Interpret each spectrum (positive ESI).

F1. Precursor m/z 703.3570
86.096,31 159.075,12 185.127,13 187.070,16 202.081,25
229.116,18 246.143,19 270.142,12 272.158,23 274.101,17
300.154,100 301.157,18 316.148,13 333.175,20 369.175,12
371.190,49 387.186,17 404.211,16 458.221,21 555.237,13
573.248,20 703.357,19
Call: Small ions: 86.096 C5H12N+. Candidate ion formulas, none certain: C35H51N4O11+ 0.21; C40H51N2O9+ 0.19. Elutes at 3.5 min.

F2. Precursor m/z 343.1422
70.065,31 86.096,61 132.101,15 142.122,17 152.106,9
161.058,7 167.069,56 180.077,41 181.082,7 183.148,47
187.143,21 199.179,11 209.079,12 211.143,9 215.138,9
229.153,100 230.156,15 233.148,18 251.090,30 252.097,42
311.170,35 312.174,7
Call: Small ions: 86.096 C5H12N+, 70.065 C4H8N+. Elutes at 3.5 min.

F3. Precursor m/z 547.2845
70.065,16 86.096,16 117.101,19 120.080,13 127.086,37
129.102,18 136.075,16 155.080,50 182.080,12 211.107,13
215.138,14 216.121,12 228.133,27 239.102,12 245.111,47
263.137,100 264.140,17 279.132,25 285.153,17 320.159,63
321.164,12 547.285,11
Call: Small ions: 117.101 C5H13N2O+, 86.096 C5H12N+, 70.065 C4H8N+. Elutes at 3.5 min.

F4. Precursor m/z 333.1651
132.043,6(C8H6NO+) 141.047,4 151.060,4(C6H7N4O+) 164.070,6(C9H10NO2+) 202.096,4
230.091,5(C12H12N3O2+) 245.091,27(C13H13N2O3+ loss of C2H8N4) 246.093,4 257.102,3 259.117,72(C13H15N4O2+ loss of C2H6N2O)
260.120,9 284.112,16(C14H14N5O2+ loss of CH7NO) 291.143,100(C14H19N4O3+ loss of CH2N2) 292.146,11 302.123,38(C14H16N5O3+ loss of CH5N)
303.126,6 333.165,11(precursor)
Call: C15H21N6O3+; most likely C15H20N6O3 as [M+H]+. No structure assigned. Elutes at 3.5 min.

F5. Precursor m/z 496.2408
147.043,3(C9H7O2+) 149.058,11(C9H9O2+) 161.059,6(C10H9O2+) 175.038,25(C10H7O3+) 176.042,3
191.032,5(C10H7O4+) 232.095,4(C13H14NO3+) 283.094,6 309.074,7(C18H13O5+) 325.105,10(C19H17O5+)
326.106,4 350.100,4(C20H16NO5+) 351.084,17(C20H15O6+) 352.087,4 380.147,3
408.142,77(C23H22NO6+ loss of C4H12N2) 409.145,22 410.149,4 425.168,4(C23H25N2O6+ loss of C4H9N) 478.231,5(C27H32N3O5+ loss of H2O)
479.216,10(C27H31N2O6+ loss of NH3) 496.241,100(precursor)
Call: C27H34N3O6+; most likely C27H33N3O6 as [M+H]+. No structure assigned. Elutes at 3.5 min.
Ranked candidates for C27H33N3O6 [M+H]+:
  COc1ccc2cc1Oc1cc(cc(OC)c1O)C=CC(=O)NCCCCNCCCNC(=O)C=C2 (7%)
  COc1cc2cc(OC)c1C=CC(=O)NCCCCNCCCNC(=O)C=Cc1ccc(O)c(c1)O2 (4%)
  COc1cc2ccc1Oc1cc(cc(OC)c1O)C=CC(=O)NCCCCNCCCNC(=O)C=C2 (in silico) (4%)
  not listed (85%)

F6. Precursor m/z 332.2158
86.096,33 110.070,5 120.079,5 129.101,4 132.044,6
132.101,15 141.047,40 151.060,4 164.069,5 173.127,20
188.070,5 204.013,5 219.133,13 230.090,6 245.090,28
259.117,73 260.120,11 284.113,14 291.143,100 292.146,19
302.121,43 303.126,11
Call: Composition C15H30N3O5+; not identified further. A better scan would help confirm this. Some main peaks are unassigned, so the spectrum may be mixed. Elutes at 3.5 min.

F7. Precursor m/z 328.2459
89.023,44(C3H5O3+) 93.070,7(C7H9+) 95.085,7(C7H11+) 99.043,16(C5H7O2+) 107.085,39(C8H11+)
109.100,7(C8H13+) 121.100,55(C9H13+) 123.116,18(C9H15+) 135.116,72(C10H15+) 137.131,17(C10H17+)
161.131,8(C12H17+) 163.147,38(C12H19+) 165.126,13(C11H17O+) 179.141,11(C12H19O+) 189.126,8
193.121,8 207.137,34 209.116,11 251.163,100(C15H23O3+ loss of C3H11NO) 252.166,13
269.172,9(C15H25O4+ loss of C3H9N) 328.246,95(precursor)
Call: Tentative composition C18H34NO4+. Elutes at 3.5 min.

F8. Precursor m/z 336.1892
69.071,4(C5H9+) 86.096,59(C5H12N+) 100.020,3 120.080,100(C8H10N+) 121.082,9
122.026,7 143.118,5(C7H15N2O+) 166.085,52(C9H12NO2+) 167.088,3 171.111,4
177.100,22(C10H13N2O+) 204.014,15 221.039,5 223.106,15(C11H15N2O3+) 292.147,3
Call: Tentatively Ile-Gly-Phe, CCC(C)C(N)C(=O)NCC(=O)NC(Cc1ccccc1)C(=O)O or a related isomer (C17H25N3O4, [M+H]+). Likely class: Polypeptides. Elutes at 3.5 min.
Ranked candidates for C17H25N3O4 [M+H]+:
  Ile-Gly-Phe, CCC(C)C(N)C(=O)NCC(=O)NC(Cc1ccccc1)C(=O)O (57%)
  Leu-Gly-Phe, CC(C)CC(N)C(=O)NCC(=O)NC(Cc1ccccc1)C(=O)O (15%)
  not listed (28%)

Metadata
Source given for the study: food metagenome
Acquired on: maXis
Preparation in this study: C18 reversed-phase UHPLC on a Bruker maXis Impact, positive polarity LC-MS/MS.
Setting: food
Material: dijon mustard
Method: maXis Impact C18 RP-UHPLC positive mode
Data set: GFOP CMI workshop test data
Repository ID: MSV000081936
